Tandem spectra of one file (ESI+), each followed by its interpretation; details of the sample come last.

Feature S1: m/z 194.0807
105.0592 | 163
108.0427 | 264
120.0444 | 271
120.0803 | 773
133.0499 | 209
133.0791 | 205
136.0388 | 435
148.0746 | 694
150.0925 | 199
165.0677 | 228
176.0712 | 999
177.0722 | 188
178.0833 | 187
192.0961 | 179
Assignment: Ion C10H12NO3+, likely [M+H]+ of C10H11NO3; structure open. (p = 0.76). Retention 0.6 min.
Assigned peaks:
- 176.0712 C10H10NO2+
- 148.0746 C9H10NO+
- 136.0388 C7H6NO2+
- 120.0803 C8H10N+
- 120.0444 C7H6NO+
- 108.0427 C6H6NO+

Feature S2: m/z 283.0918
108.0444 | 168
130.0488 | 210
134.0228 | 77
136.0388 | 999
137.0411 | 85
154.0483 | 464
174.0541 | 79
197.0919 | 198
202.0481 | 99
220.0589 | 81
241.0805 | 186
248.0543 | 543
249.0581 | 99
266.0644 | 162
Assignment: Tentatively NC(CCC(=O)Nc1ccc(O)c(C(=O)O)c1)C(=O)O (C12H14N2O6, [M+H]+). Likely class: Carboxylic acids and derivatives. (p = 0.53). Retention 0.6 min.
Candidates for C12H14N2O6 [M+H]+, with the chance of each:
- NC(CCC(=O)Nc1ccc(O)c(C(=O)O)c1)C(=O)O (0.53)
- Nc1ccc(O)c(C(=O)O)c1C(=O)CCC(N)C(=O)O (0.04)
- other (0.43)
Assigned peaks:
- 266.0644 C12H12NO6+
- 248.0543 C12H10NO5+
- 241.0805 C10H13N2O5+
- 220.0589 C11H10NO4+
- 202.0481 C11H8NO3+
- 197.0919 C9H13N2O3+
- 174.0541 C10H8NO2+
- 154.0483 C7H8NO3+
- 136.0388 C7H6NO2+
- 134.0228 C7H4NO2+
- 130.0488 C5H8NO3+
- 108.0444 C6H6NO+

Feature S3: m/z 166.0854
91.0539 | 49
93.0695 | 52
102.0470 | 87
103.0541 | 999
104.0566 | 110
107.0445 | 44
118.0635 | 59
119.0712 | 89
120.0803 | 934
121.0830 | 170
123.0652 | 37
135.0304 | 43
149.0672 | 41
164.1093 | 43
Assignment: Likely Phenylalanine, NC(Cc1ccccc1)C(=O)O (C9H11NO2, [M+H]+). Likely class: Carboxylic acids and derivatives. (p = 0.89). Retention 0.6 min.
Candidates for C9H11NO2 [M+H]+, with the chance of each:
- Phenylalanine, NC(Cc1ccccc1)C(=O)O (0.89)
- other (0.11)
Assigned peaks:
- 120.0803 C8H10N+ phenylalanine immonium
- 118.0635 C8H8N+
- 103.0541 C8H7+
- 93.0695 C7H9+ (*Cc1ccccc1)
- 91.0539 C7H7+ benzyl/tropylium

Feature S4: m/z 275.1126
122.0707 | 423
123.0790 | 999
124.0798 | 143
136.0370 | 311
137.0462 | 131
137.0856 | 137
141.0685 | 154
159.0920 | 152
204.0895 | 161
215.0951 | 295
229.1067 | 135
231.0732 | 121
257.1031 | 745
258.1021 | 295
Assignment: Ion C13H15N4O3+, likely [M+H]+ of C13H14N4O3; structure open. Likely class: Benzene and substituted derivatives. This scan alone may not settle the call. (p = 0.92). Retention 0.6 min.
Assigned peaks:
- 257.1031 C13H13N4O2+
- 229.1067 C12H13N4O+
- 159.0920 C10H11N2+
- 141.0685 C11H9+
- 137.0462 C5H5N4O+
- 122.0707 C6H8N3+

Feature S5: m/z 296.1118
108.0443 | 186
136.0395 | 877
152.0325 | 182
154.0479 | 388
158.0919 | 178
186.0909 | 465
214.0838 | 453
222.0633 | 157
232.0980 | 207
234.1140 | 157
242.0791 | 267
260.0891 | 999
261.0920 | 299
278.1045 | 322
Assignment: Ion C14H18NO6+, likely [M+H]+ of C14H17NO6; structure open. (p = 0.72). Retention 0.7 min.
Assigned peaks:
- 260.0891 C14H14NO4+
- 242.0791 C14H12NO3+
- 234.1140 C13H16NO3+
- 232.0980 C13H14NO3+
- 186.0909 C12H12NO+
- 152.0325 C7H6NO3+
- 136.0395 C7H6NO2+
- 108.0443 C6H6NO+

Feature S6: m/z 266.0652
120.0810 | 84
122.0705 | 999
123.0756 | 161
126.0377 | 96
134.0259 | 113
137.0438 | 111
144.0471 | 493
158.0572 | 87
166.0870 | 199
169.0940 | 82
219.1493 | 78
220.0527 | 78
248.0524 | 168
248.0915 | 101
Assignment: Tentative composition C12H12NO6+. This ion alone may not settle the call. Much of the strong signal is not assigned to this ion. Retention 0.7 min.

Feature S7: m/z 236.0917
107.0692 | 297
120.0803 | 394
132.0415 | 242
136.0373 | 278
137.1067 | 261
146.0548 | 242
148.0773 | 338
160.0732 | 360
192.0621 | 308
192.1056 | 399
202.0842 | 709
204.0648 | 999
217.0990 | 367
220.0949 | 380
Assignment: Tentative composition C12H14NO4+. Much of the strong signal is not assigned to this ion. Retention 0.7 min.

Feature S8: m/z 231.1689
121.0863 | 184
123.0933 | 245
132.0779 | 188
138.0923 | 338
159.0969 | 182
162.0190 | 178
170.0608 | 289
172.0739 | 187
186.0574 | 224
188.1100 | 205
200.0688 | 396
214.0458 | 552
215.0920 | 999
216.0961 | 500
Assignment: Tentative composition C11H23N2O3+. This scan alone may not settle the call. Much of the strong signal is not assigned to this ion. Retention 0.7 min.

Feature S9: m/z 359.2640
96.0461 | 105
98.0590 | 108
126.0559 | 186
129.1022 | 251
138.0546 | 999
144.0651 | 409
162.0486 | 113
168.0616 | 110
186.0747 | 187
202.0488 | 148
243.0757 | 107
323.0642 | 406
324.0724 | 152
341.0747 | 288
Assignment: Fragments with one fitting formula: 144.0651 C6H10NO3+, 126.0559 C6H8NO2+. Retention 0.8 min.

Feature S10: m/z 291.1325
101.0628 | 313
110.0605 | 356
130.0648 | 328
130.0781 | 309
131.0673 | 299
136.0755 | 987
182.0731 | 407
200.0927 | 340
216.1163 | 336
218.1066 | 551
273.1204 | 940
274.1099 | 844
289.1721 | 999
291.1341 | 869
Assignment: Neutral losses: H2O to 273.1204. Fragments with one fitting formula: 130.0648 C9H8N+. Commonly read as 130.0648 (indole methylene), though other structures fit. Retention 0.9 min.

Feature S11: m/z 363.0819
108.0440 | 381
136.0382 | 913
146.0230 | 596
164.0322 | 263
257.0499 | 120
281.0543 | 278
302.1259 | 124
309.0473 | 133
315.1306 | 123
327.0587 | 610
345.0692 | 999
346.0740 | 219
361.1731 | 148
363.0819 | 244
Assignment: Tentative composition C16H15N2O8+. (p = 0.64). Retention 0.9 min.
Assigned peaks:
- 363.0819 precursor
- 345.0692 C16H13N2O7+
- 327.0587 C16H11N2O6+
- 281.0543 C15H9N2O4+
- 136.0382 C7H6NO2+
- 108.0440 C6H6NO+

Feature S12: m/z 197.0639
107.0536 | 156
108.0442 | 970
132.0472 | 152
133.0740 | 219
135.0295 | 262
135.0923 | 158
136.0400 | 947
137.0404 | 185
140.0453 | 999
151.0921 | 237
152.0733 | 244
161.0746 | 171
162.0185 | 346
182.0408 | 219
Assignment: Tentative composition C9H10NO4+. The selected precursor is its M+1 isotope peak. Retention 1.0 min.

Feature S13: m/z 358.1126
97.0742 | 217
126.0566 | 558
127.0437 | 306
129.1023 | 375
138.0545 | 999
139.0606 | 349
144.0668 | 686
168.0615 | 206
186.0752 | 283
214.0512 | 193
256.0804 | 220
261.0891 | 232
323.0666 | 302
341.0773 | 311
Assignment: Tentative composition C15H20NO9+. Retention 1.0 min.

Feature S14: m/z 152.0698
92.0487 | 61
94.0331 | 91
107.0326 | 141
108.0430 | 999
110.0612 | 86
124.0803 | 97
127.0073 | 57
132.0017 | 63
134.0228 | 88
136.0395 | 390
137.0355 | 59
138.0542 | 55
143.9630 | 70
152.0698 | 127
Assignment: Ranked ion formulas (unconfirmed): C8H10NO2+ (score 0.83, explains 42%). Under C8H10NO2+: peaks explained: 138.0542 C7H8NO2+, 136.0395 C7H6NO2+, 110.0612 C6H8NO+, 108.0430 C6H6NO+, 92.0487 C6H6N+. Retention 1.2 min.

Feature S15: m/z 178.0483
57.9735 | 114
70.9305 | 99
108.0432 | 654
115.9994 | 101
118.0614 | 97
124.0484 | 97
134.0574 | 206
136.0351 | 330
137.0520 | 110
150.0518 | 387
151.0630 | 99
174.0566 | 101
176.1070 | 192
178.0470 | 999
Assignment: Neutral losses: CO to 150.0518, CO2 to 134.0574. Retention 1.3 min.

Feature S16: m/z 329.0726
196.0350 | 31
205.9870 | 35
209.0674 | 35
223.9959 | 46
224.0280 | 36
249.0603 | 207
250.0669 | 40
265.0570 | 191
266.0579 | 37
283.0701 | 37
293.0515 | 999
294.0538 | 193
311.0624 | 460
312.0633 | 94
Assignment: Neutral losses: H2O to 311.0624, 2 H2O to 293.0515, CH2O2 + H2O to 265.0570. Ranked ion formulas (unconfirmed): C14H12F3N2O4+ (score 0.25, explains 86%). Retention 1.3 min.

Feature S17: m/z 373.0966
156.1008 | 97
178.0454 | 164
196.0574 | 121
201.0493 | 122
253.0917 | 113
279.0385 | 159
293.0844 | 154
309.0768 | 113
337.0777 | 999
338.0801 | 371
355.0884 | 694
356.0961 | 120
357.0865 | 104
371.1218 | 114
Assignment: Ranked ion formulas (unconfirmed): C17H17N4O4S+ (score 0.09, explains 88%). Retention 1.4 min.

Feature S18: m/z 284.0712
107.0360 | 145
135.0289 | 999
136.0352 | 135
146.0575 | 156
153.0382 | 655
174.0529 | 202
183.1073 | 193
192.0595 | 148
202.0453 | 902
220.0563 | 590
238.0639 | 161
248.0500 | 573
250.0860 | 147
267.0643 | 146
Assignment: Neutral losses: 2 H2O to 248.0500, CH2O2 to 238.0639, CH2O2 + H2O to 220.0563. Retention 1.4 min.

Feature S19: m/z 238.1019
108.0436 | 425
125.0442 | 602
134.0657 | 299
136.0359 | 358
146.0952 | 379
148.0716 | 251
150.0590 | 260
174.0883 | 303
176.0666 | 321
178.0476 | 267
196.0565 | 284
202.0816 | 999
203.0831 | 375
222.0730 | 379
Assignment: Neutral losses: 2 H2O to 202.0816. Retention 1.5 min.

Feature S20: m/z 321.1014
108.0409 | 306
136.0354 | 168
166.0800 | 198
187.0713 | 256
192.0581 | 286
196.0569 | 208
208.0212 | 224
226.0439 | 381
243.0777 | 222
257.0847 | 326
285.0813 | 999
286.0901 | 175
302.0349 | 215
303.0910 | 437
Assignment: Neutral losses: H2O to 303.0910, 2 H2O to 285.0813, CH2O2 + H2O to 257.0847, C5H7NO3 to 192.0581. Retention 1.5 min.

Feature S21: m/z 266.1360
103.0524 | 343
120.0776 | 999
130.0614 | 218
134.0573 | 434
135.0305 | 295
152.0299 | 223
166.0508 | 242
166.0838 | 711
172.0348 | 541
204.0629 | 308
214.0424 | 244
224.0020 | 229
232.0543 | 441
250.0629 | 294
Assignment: Tentative composition C14H20NO4+. This scan alone may not settle the call. Much of the strong signal is not assigned to this ion. Retention 1.6 min.

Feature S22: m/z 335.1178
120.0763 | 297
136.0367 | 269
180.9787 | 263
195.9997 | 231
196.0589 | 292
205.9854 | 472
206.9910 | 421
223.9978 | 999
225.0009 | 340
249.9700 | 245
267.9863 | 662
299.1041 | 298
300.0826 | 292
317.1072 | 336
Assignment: Neutral losses: H2O to 317.1072. Retention 1.6 min.

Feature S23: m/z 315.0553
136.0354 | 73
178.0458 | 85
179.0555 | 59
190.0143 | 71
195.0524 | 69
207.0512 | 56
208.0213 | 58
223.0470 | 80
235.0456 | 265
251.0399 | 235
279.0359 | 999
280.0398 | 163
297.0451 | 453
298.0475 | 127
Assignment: Neutral losses: H2O to 297.0451, CH2O2 + H2O to 251.0399. Ranked ion formulas (unconfirmed): C10H11N4O8+ (score 0.20, explains 86%). Retention 1.6 min.

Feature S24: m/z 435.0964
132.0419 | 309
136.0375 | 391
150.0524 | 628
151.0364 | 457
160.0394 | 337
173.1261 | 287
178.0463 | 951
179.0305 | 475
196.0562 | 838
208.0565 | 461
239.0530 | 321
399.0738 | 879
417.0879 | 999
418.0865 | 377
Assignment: Neutral losses: 2 H2O to 399.0738. Ranked ion formulas (unconfirmed): C21H20N2NaO5S+ (score 0.16, explains 87%); C18H19N4O7S+ (score 0.13, explains 84%). Retention 1.6 min.

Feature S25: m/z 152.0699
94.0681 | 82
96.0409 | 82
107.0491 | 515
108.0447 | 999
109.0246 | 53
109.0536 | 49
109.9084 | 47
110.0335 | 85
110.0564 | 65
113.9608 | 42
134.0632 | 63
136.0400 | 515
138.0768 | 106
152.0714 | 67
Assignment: Tentative composition C8H10NO2+. This scan alone may not settle the call. (p = 0.83). Retention 1.7 min.
Assigned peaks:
- 152.0714 precursor
- 136.0400 C7H6NO2+
- 108.0447 C6H6NO+
- 107.0491 C7H7O+

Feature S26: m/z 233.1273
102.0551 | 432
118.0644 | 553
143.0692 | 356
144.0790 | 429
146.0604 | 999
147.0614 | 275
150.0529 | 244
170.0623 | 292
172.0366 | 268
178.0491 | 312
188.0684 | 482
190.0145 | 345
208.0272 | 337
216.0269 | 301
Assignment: Tentative composition C13H17N2O2+. Much of the strong signal is not assigned to this ion. Retention 1.7 min.

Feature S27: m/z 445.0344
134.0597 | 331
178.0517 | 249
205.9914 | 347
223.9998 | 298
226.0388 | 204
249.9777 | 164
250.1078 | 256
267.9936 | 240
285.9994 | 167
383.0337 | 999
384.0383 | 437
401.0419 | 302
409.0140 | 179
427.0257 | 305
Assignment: Neutral losses: 2 H2O to 409.0140, CO2 to 401.0419. Ranked ion formulas (unconfirmed): C14H18N2NaO9S2+ (score 0.22, explains 92%). Retention 1.8 min.

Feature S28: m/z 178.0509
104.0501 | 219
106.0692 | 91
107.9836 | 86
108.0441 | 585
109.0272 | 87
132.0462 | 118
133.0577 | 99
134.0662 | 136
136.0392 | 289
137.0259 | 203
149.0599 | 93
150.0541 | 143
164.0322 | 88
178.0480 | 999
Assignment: Tentative composition C9H8NO3+. Retention 1.8 min.

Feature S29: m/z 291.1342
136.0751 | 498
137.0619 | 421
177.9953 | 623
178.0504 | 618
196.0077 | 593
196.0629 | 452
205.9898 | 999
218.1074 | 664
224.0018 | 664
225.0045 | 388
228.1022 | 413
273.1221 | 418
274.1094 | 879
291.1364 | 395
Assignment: Tentative composition C15H19N2O4+. Much of the strong signal is not assigned to this ion. Retention 1.8 min.

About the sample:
Source: Homo sapiens
Instrument: maXis
Study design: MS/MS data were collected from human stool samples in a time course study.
Method: maXis instrument, MS/MS
Material: stool
Data set: Human Stool Study from Human Stool
